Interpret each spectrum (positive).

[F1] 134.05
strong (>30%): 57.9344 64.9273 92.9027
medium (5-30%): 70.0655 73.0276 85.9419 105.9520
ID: Reads as inorganic or metal-containing ion. Retention 18.5 min.

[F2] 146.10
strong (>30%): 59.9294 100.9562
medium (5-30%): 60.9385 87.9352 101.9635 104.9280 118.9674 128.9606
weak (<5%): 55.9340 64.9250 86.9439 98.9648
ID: Reads as inorganic or metal-containing ion. Retention 18.5 min.

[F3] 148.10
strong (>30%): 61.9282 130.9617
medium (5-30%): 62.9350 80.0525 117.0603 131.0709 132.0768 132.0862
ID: Reads as inorganic or metal-containing ion. This scan alone may not settle the call. Retention 18.5 min.

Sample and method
Source: Mus musculus
Mass spectrometer: ABI Sciex 5600 TripleTOF
Study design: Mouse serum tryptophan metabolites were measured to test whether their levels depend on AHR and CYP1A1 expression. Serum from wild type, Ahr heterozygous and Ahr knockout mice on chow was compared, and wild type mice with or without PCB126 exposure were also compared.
Genotype: wild type
Material: serum
Treatment: none (chow diet)
Run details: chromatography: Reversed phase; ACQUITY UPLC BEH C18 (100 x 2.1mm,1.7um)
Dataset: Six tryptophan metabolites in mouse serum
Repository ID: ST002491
